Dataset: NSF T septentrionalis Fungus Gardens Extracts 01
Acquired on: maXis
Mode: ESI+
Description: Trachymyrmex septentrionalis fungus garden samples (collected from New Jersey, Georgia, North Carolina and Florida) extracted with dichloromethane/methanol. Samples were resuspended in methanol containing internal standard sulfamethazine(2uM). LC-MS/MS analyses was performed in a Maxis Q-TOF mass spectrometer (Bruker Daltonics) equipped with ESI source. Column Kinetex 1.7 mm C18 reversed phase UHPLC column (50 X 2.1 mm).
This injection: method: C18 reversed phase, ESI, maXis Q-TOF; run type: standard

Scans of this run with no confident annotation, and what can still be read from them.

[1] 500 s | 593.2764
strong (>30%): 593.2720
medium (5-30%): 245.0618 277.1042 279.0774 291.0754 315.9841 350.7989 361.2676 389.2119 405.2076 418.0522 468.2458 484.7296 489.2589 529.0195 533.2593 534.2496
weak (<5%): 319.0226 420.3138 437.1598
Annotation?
Best ion formula, uncertain: C35H37N4O5+. This scan alone may not settle the call.

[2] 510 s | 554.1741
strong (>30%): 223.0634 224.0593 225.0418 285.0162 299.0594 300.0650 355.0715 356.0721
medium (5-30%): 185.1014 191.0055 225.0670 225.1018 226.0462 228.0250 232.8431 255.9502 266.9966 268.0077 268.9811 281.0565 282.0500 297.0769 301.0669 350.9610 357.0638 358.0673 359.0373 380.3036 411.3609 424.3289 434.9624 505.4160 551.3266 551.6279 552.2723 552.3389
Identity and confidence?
Likely siloxane background ion. This scan alone may not settle the call. Confidence 0.85.

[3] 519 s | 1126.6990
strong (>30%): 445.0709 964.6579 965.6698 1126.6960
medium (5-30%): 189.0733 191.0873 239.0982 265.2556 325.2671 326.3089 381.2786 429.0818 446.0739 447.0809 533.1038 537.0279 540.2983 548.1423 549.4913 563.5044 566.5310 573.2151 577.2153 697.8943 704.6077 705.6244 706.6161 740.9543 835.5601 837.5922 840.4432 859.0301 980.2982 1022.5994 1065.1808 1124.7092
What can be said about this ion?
Tentatively MIPC-D (C24), CCCCCCCCCCCCCCCCCCCCCC(O)C(O)C(=O)NC(COP(=O)(O)OC1C(O)C(O)C(O)C(O)C1OC1OC(CO)C(O)C(O)C1O)C(O)C(O)CCCCCCCCCCCCCC or a related isomer (C54H106NO19P, [M+Na]+). Another ion of the same compound would help confirm this. Confidence 0.51.
Annotated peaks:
m/z 1126.6960 C54H106NNaO19P+ (precursor)
m/z 840.4432 C37H72NNaO16P+
m/z 706.6161 C40H84NO8+
m/z 381.2786 C26H37O2+
m/z 189.0733 C6H14NaO5+

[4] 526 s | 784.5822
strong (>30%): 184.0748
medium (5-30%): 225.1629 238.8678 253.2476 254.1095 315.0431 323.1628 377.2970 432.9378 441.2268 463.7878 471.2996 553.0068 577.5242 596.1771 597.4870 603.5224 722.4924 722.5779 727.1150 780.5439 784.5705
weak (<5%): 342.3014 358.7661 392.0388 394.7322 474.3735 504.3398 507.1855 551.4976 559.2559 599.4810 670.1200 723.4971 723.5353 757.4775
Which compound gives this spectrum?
Likely the lipid PC 36:3 (C44H82NO8P, [M+H]+). Confidence 0.74.
Annotated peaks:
m/z 603.5224 C38H69NO4+•
m/z 342.3014 C20H40NO3+
m/z 225.1629 C17H21+
m/z 184.0748 C12H10NO+

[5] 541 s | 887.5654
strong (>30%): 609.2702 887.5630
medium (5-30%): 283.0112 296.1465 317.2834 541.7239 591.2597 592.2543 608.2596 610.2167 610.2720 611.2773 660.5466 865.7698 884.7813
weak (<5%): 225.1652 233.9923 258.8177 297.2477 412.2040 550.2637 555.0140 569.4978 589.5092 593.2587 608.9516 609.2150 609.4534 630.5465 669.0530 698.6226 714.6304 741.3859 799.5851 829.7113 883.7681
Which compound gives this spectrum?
C55H75N4O6+; most likely C55H74N4O6 as [M+H]+. No structure assigned. Confidence 0.74.
Ranked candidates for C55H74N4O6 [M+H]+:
Bacteriochlorophyll B, CC=C1c2cc3[nH]c4c(c3C)C(=O)C(C(=O)OC)c4c3nc(cc4[nH]c(cc(n2)C1C)c(C(C)=O)c4C)C(C)C3CCC(=O)OCC=C(C)CCCC(C)CCCC(C)CCCC(C)C, p=19%
C=Cc1c2[nH]c(c1C)C=C1NC(=C3c4[nH]c(c(C)c4C(=O)C3C(=O)OC)C=c3[nH]c(c(C=O)c3CC)=C2)C(CCC(=O)OCC=C(C)CCCC(C)CCCC(C)CCCC(C)C)C1C, p=6%
C=Cc1c(C)c2cc3nc(c4c5[nH]c(cc6nc(cc1[nH]2)C(CO)=C6CC)c(C)c5C(O)=C4C(=O)OC)C(CCC(=O)OCC=C(C)CCCC(C)CCCC(C)CCCC(C)C)C3C, p=3%
other, p=72%
Annotated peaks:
m/z 887.5630 C55H75N4O6+ (precursor)
m/z 799.5851 C53H75N4O2+ (loss of C2O4)
m/z 609.2702 C35H37N4O6+
m/z 608.2596 C35H36N4O6+•
m/z 592.2543 C36H36N2O6+•
m/z 591.2597 C35H35N4O5+
m/z 412.2040 C31H26N+
m/z 317.2834 C22H37O+

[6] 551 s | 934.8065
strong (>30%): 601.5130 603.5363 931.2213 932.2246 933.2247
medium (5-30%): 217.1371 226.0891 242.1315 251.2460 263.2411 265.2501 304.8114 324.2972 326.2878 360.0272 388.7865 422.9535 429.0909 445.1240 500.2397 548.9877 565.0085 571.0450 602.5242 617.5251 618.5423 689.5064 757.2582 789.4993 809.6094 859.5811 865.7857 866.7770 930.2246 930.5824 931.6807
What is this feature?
Best ion formula, uncertain: C57H108NO8+. This scan alone may not settle the call. Some main peaks are unassigned, so the spectrum may be mixed.

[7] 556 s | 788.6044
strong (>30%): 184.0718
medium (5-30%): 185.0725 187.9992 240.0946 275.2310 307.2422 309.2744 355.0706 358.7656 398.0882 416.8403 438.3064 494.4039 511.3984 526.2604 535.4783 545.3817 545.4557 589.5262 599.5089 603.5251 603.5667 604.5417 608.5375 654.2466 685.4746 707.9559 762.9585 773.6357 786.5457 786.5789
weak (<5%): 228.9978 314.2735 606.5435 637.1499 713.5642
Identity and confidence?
Best ion formula, uncertain: C44H85NO8P+. The selected precursor is its M+2 isotope peak. Confidence 0.71.

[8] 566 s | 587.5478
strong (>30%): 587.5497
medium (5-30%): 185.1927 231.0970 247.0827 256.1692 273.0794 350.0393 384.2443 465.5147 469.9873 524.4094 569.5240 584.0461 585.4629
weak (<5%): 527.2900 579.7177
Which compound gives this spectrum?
Ion formula C36H72N2NaO2+; adduct and structure open. Another ion of the same compound would help confirm this.
